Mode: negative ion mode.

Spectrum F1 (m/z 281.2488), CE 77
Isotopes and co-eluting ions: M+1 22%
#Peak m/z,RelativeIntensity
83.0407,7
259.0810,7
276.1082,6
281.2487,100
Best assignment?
Composition C18H33O2-; not identified further. It comes off at 244 s.

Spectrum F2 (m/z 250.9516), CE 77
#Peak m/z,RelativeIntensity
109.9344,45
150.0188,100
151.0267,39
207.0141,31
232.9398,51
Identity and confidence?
Likely inorganic or metal-containing ion. A better scan would help confirm this. (p = 0.78) The spectrum may be mixed. It comes off at 237 s.

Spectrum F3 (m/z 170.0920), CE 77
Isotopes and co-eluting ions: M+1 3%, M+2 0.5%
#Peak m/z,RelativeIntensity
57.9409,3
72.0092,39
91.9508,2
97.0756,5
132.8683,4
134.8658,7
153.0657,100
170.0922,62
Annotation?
Precursor loses NH3 to 153.0657. It comes off at 238 s.

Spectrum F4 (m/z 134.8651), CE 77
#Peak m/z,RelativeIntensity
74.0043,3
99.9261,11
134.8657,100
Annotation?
Likely inorganic or metal-containing ion. A better scan would help confirm this. (p = 0.78) The spectrum may be mixed. It comes off at 240 s.

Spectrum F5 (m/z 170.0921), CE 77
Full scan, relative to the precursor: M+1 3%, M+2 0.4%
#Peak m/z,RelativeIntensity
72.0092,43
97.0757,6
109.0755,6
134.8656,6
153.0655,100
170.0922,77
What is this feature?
Precursor loses NH3 to 153.0655. It comes off at 245 s.

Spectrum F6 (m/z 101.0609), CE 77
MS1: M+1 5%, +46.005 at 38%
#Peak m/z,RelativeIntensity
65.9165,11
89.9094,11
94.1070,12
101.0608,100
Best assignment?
Composition C5H9O2-; not identified further. It comes off at 240 s.

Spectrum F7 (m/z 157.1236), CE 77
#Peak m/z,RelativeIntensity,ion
40.0155,10,
59.0139,100,C2H3O2- (loss of C7H14)
157.1236,75,C9H17O2- precursor
Best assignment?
Likely formula C9H18O2 ([M-H]-, ion C9H17O2-). A better scan would help confirm this. (p = 0.83) The spectrum may be mixed. It comes off at 245 s.
Candidates for C9H18O2 [M-H]-, with the chance of each: Heptyl acetate, CCCCCCCOC(C)=O 26% | something else 74%

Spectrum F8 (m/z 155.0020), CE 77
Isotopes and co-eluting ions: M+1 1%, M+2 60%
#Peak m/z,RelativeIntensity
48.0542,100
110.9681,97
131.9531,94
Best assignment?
Best ion formula, uncertain: C3H7O5S-. A better scan would help confirm this. It comes off at 240 s.

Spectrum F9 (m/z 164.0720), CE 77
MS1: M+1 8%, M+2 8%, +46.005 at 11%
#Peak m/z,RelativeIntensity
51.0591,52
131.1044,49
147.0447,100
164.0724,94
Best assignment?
Likely formula C9H11NO2 ([M-H]-, ion C9H10NO2-). It comes off at 242 s.

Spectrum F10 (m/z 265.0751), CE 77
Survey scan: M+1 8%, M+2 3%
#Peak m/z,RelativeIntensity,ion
59.0139,100,C2H3O2-
85.0298,7,C4H5O2-
96.9605,27,HO4S-
Which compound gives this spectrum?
Best ion formula, uncertain: C10H17O6S-. A better scan would help confirm this. (p = 0.87). It comes off at 245 s.

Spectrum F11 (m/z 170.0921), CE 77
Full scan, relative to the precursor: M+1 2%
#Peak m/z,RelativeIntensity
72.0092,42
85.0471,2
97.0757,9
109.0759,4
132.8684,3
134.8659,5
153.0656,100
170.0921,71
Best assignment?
Precursor loses NH3 to 153.0656. It comes off at 241 s.

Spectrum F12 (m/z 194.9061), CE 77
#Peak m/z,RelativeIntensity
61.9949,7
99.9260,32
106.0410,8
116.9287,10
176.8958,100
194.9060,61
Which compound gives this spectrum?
Likely inorganic or metal-containing ion. (p = 0.80). It comes off at 244 s.

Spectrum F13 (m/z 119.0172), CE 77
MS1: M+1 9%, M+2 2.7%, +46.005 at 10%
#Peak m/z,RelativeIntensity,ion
59.9676,6,
60.9753,11,CHOS- (loss of C3H6O)
76.9702,57,CHO2S- (loss of C3H6)
101.0066,7,C4H5OS- (loss of H2O)
119.0172,100,C4H7O2S- precursor
What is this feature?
Best ion formula, uncertain: C4H7O2S-. Class: Sulfonyls. (p = 0.51). It comes off at 239 s.

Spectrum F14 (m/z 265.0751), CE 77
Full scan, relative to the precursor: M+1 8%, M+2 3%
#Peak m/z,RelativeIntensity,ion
59.0139,100,C2H3O2-
85.0296,7,C4H5O2-
96.9602,18,HO4S-
144.9131,7,
What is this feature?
Composition C10H17O6S-; not identified further. A better scan would help confirm this. (p = 0.92). It comes off at 238 s.

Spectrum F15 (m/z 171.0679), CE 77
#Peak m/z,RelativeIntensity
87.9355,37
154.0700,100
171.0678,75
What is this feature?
Best ion formula, uncertain: C9H7N4-. A better scan would help confirm this. The spectrum may be mixed. It comes off at 244 s.

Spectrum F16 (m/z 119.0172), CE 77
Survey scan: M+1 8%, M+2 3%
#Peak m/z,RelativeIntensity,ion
59.9674,10,
60.9754,19,CHOS- (loss of C3H6O)
62.9808,6,
76.9701,80,CHO2S- (loss of C3H6)
119.0172,100,C4H7O2S- precursor
What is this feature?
Best ion formula, uncertain: C4H7O2S-. Class: Sulfonyls. (p = 0.51). It comes off at 243 s.

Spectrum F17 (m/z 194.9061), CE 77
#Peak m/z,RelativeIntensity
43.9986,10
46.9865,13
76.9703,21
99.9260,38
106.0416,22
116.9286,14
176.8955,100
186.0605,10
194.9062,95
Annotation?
Likely inorganic or metal-containing ion. (p = 0.80). It comes off at 240 s.

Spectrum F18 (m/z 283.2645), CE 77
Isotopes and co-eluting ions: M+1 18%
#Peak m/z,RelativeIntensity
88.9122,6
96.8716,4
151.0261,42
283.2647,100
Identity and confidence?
Composition C18H35O2-; not identified further. It comes off at 244 s.

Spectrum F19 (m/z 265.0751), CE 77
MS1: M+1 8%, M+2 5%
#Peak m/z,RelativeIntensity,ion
59.0139,100,C2H3O2-
76.9588,8,
96.9606,28,HO4S-
165.1259,8,
255.2211,8,
Best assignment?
Best ion formula, uncertain: C10H17O6S-. (p = 0.85). It comes off at 241 s.

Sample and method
Mass spectrometer: Thermo Orbitrap Exploris 240
Run type: pooled QC
Sample: material: Bacterial cells
Data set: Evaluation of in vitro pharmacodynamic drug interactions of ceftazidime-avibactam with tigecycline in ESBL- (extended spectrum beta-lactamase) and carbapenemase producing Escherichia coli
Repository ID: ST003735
